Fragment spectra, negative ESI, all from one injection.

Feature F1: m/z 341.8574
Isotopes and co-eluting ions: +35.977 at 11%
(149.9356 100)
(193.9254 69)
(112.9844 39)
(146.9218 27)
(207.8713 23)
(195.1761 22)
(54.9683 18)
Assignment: Likely inorganic or metal-containing ion. Retention time: 26.6 min. Energy setting: 21.5.

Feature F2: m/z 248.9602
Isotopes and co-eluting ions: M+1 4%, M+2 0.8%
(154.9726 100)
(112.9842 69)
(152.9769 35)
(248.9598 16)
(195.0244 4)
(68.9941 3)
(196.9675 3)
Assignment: Likely inorganic or metal-containing ion. Retention time: 26.6 min. Energy setting: 21.5.

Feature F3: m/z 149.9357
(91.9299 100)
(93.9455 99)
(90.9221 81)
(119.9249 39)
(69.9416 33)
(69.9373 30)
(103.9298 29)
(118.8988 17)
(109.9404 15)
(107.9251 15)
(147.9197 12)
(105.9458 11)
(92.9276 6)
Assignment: Likely inorganic or metal-containing ion. Retention time: 26.6 min. Energy setting: 21.5.

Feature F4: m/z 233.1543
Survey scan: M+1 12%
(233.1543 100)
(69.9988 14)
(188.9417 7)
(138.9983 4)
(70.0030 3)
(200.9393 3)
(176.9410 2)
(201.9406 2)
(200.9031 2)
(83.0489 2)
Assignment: Likely inorganic or metal-containing ion. A better scan would help confirm this. Retention time: 26.6 min. Energy setting: 21.5.

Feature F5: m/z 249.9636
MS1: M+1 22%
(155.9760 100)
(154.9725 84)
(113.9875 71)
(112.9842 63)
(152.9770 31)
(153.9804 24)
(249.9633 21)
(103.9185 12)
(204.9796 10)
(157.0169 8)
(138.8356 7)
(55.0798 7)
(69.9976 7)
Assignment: Likely inorganic or metal-containing ion. Retention time: 26.6 min. Energy setting: 21.5.

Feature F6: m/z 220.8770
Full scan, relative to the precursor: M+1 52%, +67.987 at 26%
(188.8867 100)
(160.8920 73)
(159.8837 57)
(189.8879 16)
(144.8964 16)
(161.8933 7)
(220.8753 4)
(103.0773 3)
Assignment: Likely inorganic or metal-containing ion. Retention time: 26.6 min. Energy setting: 21.5.

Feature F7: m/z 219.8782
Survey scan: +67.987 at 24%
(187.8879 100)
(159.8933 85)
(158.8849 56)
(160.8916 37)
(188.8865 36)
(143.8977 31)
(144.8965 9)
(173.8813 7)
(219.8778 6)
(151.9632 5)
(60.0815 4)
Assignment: Likely inorganic or metal-containing ion. Retention time: 26.6 min. Energy setting: 21.5.

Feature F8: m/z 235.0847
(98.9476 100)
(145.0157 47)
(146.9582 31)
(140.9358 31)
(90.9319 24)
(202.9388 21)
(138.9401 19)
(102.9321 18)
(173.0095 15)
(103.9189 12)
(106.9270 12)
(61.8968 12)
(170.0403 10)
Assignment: Likely inorganic or metal-containing ion. A better scan would help confirm this. Retention time: 26.6 min. Energy setting: 21.5.

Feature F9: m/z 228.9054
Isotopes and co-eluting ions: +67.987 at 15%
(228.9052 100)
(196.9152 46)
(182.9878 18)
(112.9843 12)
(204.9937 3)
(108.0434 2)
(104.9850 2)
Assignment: Likely inorganic or metal-containing ion. Retention time: 26.6 min. Energy setting: 21.5.

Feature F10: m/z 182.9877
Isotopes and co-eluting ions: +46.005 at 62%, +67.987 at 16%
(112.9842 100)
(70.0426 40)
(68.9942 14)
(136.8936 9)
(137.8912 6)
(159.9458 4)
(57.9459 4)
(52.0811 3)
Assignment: Likely inorganic or metal-containing ion. A better scan would help confirm this. Retention time: 26.6 min. Energy setting: 21.5.

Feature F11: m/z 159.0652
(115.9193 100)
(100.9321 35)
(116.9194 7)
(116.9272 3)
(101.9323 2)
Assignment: Likely inorganic or metal-containing ion. The spectrum may be mixed. Retention time: 26.6 min. Energy setting: 21.5.

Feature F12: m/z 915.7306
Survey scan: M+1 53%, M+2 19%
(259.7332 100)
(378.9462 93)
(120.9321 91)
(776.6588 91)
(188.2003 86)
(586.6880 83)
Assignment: Tentative composition C56H99O9-. A better scan would help confirm this. Much of the strong signal is not assigned to this ion. Retention time: 26.6 min. Energy setting: 21.5.

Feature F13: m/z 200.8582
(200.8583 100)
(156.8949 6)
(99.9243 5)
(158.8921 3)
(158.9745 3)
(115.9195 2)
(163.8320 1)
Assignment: Likely inorganic or metal-containing ion. Retention time: 26.7 min. Energy setting: 21.5.

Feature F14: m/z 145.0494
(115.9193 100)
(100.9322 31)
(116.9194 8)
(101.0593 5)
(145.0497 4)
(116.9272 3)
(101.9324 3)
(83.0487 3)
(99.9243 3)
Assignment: Likely inorganic or metal-containing ion. The spectrum may be mixed. Retention time: 26.7 min. Energy setting: 21.5.

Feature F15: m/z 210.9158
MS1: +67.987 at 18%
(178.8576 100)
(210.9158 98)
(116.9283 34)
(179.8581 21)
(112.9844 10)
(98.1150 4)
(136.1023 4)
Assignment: Likely inorganic or metal-containing ion. Retention time: 26.7 min. Energy setting: 21.5.

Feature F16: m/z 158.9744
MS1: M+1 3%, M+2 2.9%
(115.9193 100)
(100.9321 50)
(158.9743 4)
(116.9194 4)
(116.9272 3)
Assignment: Likely inorganic or metal-containing ion. Retention time: 26.7 min. Energy setting: 21.5.

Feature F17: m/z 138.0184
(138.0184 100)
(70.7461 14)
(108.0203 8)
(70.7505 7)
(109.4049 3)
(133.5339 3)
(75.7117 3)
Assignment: Likely inorganic or metal-containing ion. A better scan would help confirm this. Retention time: 26.7 min. Energy setting: 21.5.

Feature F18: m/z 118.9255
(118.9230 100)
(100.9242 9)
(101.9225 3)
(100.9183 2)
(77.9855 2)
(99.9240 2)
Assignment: Likely inorganic or metal-containing ion. The spectrum may be mixed. Retention time: 26.7 min. Energy setting: 21.5.

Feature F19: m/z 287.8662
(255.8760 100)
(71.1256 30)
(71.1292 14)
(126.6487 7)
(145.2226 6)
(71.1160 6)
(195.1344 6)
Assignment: Likely inorganic or metal-containing ion. A better scan would help confirm this. Retention time: 26.7 min. Energy setting: 21.5.

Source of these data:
Source: Solanum lycopersicum
Instrument: Thermo Q Exactive Plus Orbitrap
Preparation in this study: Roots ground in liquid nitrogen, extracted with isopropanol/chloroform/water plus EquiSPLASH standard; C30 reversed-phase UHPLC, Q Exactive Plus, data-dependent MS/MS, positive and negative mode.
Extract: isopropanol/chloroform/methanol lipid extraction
Method: C30 reversed phase, negative mode
Strain: Moneymaker
Material: roots
Treatment: control (no waterlogging)
Dataset: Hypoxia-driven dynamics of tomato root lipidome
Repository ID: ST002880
